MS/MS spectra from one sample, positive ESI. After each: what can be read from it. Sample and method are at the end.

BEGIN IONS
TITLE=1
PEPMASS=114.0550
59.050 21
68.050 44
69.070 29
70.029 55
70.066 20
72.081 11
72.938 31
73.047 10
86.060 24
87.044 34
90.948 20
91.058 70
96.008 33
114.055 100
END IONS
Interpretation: Losses from the precursor: HCN to 87.044, CO to 86.060, CH2O2 to 68.050. Fragments: 87.044 C4H7O2+, 86.060 C4H8NO+, 70.029 C3H4NO+, 68.050 C4H6N+. Ion formula probably C5H8NO2+. May be an in-source fragment. The spectrum may be mixed. Retention time: 5.5 min. Collision energy 30.

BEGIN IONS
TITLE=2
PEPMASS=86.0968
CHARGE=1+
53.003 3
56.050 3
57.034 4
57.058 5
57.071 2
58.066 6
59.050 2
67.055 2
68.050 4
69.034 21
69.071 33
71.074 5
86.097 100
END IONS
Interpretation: Losses from the precursor: NH3 to 69.071, C2H4 to 58.066. No formula scored well. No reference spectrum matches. Retention time: 5.5 min. Collision energy 30.

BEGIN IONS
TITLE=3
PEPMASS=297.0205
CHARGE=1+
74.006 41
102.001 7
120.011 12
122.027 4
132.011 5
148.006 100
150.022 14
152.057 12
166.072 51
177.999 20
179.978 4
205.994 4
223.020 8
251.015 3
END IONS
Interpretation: [M+H]+ of C8H12N2O6S2; best candidate, uncertain: O=CNC(CSSCC(NC=O)C(=O)O)C(=O)O. Class: Carboxylic acids and derivatives. Retention time: 5.5 min. Collision energy 30.
Structure candidates for C8H12N2O6S2 [M+H]+, most likely first: O=CNC(CSSCC(NC=O)C(=O)O)C(=O)O, p=0.53; not listed, p=0.47

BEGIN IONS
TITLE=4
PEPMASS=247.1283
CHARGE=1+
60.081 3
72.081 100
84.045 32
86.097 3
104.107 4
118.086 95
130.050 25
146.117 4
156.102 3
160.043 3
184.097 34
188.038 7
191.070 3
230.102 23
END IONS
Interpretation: Losses from the precursor: NH3 to 230.102, C5H7NO3 to 118.086. Likely gamma-glutamylvaline, CC(C)C(NC(=O)CCC(N)C(=O)O)C(=O)O (C10H18N2O5, [M+H]+). Retention time: 5.5 min. Collision energy 30.
Structure candidates for C10H18N2O5 [M+H]+, most likely first: gamma-glutamylvaline, CC(C)C(NC(=O)CCC(N)C(=O)O)C(=O)O, p=0.70; 2-amino-5-[[(1S)-1-carboxybutyl]amino]-5-oxopentanoic acid, CCCC(NC(=O)CCC(N)C(=O)O)C(=O)O, p=0.04; not listed, p=0.26

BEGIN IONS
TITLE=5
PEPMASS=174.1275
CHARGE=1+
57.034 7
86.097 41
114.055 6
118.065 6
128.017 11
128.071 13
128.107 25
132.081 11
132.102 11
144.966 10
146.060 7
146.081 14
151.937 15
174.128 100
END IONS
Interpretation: Peaks explained: 132.081 C9H10N+, 86.097 C5H12N+. Ion formula probably C12H16N+. The spectrum may be mixed. Retention time: 5.5 min. Collision energy 30.

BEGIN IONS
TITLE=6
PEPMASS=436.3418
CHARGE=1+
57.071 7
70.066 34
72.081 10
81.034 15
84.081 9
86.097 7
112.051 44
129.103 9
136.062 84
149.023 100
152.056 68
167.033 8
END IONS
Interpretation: Ion formula C26H46NO4+; adduct and structure open. This scan alone may not settle the call. Retention time: 5.5 min. Collision energy 30.

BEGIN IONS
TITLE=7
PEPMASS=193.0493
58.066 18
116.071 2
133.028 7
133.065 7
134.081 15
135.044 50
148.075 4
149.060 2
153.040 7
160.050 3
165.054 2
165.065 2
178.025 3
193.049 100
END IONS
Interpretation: Losses from the precursor: C2H4O2 to 133.028. Ion formula C10H9O4+; adduct and structure open. This scan alone may not settle the call. Retention time: 5.5 min. Collision energy 30.

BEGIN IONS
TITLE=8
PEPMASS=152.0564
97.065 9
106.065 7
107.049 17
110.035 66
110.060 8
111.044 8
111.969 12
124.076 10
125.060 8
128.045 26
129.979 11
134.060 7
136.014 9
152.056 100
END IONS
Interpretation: Ion formula probably C5H6N5O+. Retention time: 5.5 min. Collision energy 30.

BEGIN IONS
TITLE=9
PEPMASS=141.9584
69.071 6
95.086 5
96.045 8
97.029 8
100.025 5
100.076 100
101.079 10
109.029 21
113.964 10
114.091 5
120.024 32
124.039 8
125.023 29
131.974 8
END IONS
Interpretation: No formula scored well. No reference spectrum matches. The spectrum may be mixed. Retention time: 5.5 min. Collision energy 30.

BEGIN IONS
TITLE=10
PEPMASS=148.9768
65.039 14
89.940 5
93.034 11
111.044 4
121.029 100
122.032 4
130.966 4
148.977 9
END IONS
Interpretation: No formula scored well. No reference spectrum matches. The spectrum may be mixed. Retention time: 5.5 min. Collision energy 30.

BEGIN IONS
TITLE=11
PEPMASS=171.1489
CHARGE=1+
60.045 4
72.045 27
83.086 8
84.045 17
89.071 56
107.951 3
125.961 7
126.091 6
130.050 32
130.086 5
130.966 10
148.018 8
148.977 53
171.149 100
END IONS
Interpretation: Losses from the precursor: C2H7N to 126.091. Fragment formulas: 89.071 C3H9N2O+, 72.045 C3H6NO+. Ion formula probably C9H19N2O+. Retention time: 5.5 min. Collision energy 30.
Structure candidates for C9H18N2O [M+H]+, most likely first: 3-Cyclohexyl-1,1-dimethylurea, CN(C)C(=O)NC1CCCCC1, p=0.40; not listed, p=0.60

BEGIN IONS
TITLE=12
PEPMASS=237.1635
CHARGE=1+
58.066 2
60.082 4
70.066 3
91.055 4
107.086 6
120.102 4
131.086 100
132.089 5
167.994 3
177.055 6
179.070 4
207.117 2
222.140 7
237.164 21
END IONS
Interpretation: Ion formula probably C18H21+. The call may need more than this one scan. Retention time: 5.5 min. Collision energy 30.
Structure candidates, most likely first: 1,1-bis(3,5-dimethylphenyl)ethanol, Cc1cc(C)cc(C(C)(O)c2cc(C)cc(C)c2)c1 as [M+H-H2O]+, p=0.06; 4-[1-(3,4-dimethylphenyl)ethenyl]-1,2-dimethylbenzene, C=C(c1ccc(C)c(C)c1)c1ccc(C)c(C)c1 as [M+H]+, p=0.04; 1-[1-(3,5-dimethylphenyl)ethenyl]-3,5-dimethylbenzene, C=C(c1cc(C)cc(C)c1)c1cc(C)cc(C)c1 as [M+H]+, p=0.03; not listed, p=0.87

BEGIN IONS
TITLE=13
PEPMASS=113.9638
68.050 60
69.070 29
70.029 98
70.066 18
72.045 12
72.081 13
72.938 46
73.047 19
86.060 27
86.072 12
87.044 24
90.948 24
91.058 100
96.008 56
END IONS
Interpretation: No formula scored well. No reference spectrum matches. The spectrum may be mixed. Retention time: 5.5 min. Collision energy 30.

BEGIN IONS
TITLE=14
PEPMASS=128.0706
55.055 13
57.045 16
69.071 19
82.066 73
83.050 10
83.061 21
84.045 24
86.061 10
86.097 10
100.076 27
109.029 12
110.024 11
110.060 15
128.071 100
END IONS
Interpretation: Losses from the precursor: H2O to 110.060, CO to 100.076, CH3NO to 83.050, CH2O2 to 82.066. Fragments: 100.076 C5H10NO+, 84.045 C4H6NO+, 82.066 C5H8N+, 69.071 C5H9+. C6H10NO2+; most likely C6H9NO2 as [M+H]+. No structure assigned. Retention time: 5.5 min. Collision energy 30.
Structure candidates for C6H11NO3 [M+H-H2O]+, most likely first: Allysine, NC(CCCC=O)C(=O)O, p=0.14; not listed, p=0.86

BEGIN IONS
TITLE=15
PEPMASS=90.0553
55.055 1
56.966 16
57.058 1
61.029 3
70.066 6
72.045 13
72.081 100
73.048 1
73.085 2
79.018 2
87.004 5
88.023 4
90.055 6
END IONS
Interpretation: Losses from the precursor: H2O to 72.045. By mass alone: 72.045 C3H6NO+. No formula scored well. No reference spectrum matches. Retention time: 5.5 min. Collision energy 30.

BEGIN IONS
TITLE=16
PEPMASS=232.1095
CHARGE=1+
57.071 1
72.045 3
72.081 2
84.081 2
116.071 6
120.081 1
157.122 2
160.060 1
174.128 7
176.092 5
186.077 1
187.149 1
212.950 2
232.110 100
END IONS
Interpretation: By mass alone: 157.122 C9H17O2+, 116.071 C5H10NO2+, 84.081 C5H10N+, 72.081 C4H10N+, 72.045 C3H6NO+. Often a marker: 84.081 (lysine or pipecolate immonium); isomers are possible. No formula scored well. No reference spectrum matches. Retention time: 5.5 min. Collision energy 30.

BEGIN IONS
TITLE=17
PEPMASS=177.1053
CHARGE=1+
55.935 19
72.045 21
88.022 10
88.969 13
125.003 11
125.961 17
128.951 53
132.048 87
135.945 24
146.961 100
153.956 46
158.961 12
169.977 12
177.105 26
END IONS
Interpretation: Losses from the precursor: C2H7N to 132.048. By mass alone: 72.045 C3H6NO+. No formula scored well. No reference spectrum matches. The spectrum may be mixed. Retention time: 5.5 min. Collision energy 30.

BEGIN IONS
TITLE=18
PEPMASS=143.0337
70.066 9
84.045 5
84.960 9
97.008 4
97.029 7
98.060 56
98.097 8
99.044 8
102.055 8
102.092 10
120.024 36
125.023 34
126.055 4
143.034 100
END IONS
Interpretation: Losses from the precursor: H2O to 125.023, CO2 to 99.044, CH2O2 to 97.029. By mass alone: 125.023 C6H5O3+, 99.044 C5H7O2+, 97.029 C5H5O2+. No formula scored well. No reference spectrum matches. Retention time: 5.6 min. Collision energy 30.

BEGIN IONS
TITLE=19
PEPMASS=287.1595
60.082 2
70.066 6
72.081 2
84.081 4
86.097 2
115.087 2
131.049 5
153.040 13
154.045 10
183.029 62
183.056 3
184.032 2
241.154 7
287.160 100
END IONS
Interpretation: Losses from the precursor: CH2O2 to 241.154. Ion formula probably C13H23N2O5+. Another ion of the same compound would help confirm this. Retention time: 5.6 min. Collision energy 30.

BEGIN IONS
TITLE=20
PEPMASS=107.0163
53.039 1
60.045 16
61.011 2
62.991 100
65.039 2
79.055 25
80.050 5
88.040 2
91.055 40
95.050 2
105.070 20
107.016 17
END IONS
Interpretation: No formula scored well. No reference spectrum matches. The spectrum may be mixed. Retention time: 5.6 min. Collision energy 30.

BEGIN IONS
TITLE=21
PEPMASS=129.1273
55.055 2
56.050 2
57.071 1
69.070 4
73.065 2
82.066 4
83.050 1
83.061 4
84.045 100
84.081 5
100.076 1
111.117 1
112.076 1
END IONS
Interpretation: Ion formula probably C8H17O+. Another ion of the same compound would help confirm this. Some main peaks are unassigned, so the spectrum may be mixed. The spectrum may be mixed. Retention time: 5.6 min. Collision energy 30.

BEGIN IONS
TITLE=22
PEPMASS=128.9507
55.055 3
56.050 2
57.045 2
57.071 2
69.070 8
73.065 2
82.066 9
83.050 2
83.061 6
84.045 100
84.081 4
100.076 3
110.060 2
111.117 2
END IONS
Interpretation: No formula scored well. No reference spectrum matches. The spectrum may be mixed. Retention time: 5.6 min. Collision energy 30.

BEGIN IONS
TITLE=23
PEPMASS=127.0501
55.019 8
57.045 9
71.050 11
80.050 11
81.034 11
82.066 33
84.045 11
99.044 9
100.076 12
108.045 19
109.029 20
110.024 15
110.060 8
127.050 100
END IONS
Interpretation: Losses from the precursor: NH3 to 110.024, HNCO to 84.045. Fragment formulas: 110.024 C5H4NO2+, 84.045 C4H6NO+, 71.050 C4H7O+. C5H7N2O2+; most likely C5H6N2O2 as [M+H]+. No structure assigned. The spectrum may be mixed. Retention time: 5.6 min. Collision energy 30.

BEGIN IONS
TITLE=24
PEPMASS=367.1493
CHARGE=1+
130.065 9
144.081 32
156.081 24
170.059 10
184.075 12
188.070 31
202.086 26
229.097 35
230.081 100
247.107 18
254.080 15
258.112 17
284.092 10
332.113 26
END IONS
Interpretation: Losses from the precursor: H2O + NH3 to 332.113. Peaks explained: 332.113 C17H18NO6+, 230.081 C13H12NO3+, 229.097 C13H13N2O2+, 202.086 C12H12NO2+, 188.070 C11H10NO2+, 144.081 C10H10N+. Likely 1-beta-D-Glucopyranosyl-L-tryptophan, NC(Cc1cn(C2OC(CO)C(O)C(O)C2O)c2ccccc12)C(=O)O or a close isomer (C17H22N2O7, [M+H]+). Retention time: 5.6 min. Collision energy 30.
Structure candidates for C17H22N2O7 [M+H]+, most likely first: Tryptophan 2-C-mannoside, NC(Cc1c(C2OC(CO)C(O)C(O)C2O)[nH]c2ccccc12)C(=O)O, p=0.30; O=C(O)C1Cc2c([nH]c3ccccc23)C(C(O)C(O)C(O)C(O)CO)N1, p=0.12; 1-beta-D-Glucopyranosyl-L-tryptophan, NC(Cc1cn(C2OC(CO)C(O)C(O)C2O)c2ccccc12)C(=O)O, p=0.10; not listed, p=0.48

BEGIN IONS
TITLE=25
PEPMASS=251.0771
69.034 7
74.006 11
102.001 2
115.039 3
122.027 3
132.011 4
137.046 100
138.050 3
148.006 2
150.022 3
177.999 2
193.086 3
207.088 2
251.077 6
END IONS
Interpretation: Peaks explained: 137.046 C5H5N4O+, 69.034 C4H5O+. C10H11N4O4+; most likely C10H10N4O4 as [M+H]+. No structure assigned. Retention time: 5.6 min. Collision energy 30.
Structure candidates, most likely first: O=C(O)C1CCC(n2cnc3c(=O)[nH]cnc32)O1 as [M+H]+ (in silico), p=0.06; Inosine, O=c1nc[nH]c2c1ncn2C1OC(CO)C(O)C1O as [M+H-H2O]+, p=0.05; not listed, p=0.89

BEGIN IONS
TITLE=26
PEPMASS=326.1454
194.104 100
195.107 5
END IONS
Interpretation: Losses from the precursor: C5H8O4 to 194.104. Ion formula probably C13H20N5O5+. Retention time: 5.6 min. Collision energy 30.

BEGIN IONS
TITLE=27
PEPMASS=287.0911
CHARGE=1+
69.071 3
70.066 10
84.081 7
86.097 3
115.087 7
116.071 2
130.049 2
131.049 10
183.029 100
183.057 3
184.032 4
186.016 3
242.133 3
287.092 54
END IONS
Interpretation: Ranked ion formulas (unconfirmed): C16H15O5+ 0.66. If right, neutral C16H14O5, [M+H]+. Under C16H15O5+: assigned ions: 183.029 C8H7O5+, 131.049 C9H7O+. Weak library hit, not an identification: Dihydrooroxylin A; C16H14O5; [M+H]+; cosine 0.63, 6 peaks. Retention time: 5.6 min. Collision energy 30.

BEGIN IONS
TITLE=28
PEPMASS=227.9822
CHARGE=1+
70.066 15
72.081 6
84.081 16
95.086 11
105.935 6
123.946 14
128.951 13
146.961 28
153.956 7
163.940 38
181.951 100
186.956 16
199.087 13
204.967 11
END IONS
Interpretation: Reads as inorganic or metal-containing ion. Retention time: 5.6 min. Collision energy 30.

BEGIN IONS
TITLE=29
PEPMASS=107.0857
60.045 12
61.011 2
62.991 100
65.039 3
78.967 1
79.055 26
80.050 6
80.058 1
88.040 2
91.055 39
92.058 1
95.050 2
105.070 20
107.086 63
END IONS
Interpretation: Peaks explained: 91.055 C7H7+, 79.055 C6H7+. Ion formula C8H11+; adduct and structure open. The spectrum may be mixed. Retention time: 5.6 min. Collision energy 30.

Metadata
Organism: Mus musculus
Mass spectrometer: Thermo Q Exactive Orbitrap
Study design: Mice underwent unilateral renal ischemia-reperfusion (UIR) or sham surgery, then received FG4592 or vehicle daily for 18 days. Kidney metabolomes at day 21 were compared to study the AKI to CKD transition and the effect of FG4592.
Treatment: unilateral ischemia-reperfusion (UIR)
Method: positive mode
Material: kidney
Strain: C57BL/6
Time: day 21 after surgery
Title: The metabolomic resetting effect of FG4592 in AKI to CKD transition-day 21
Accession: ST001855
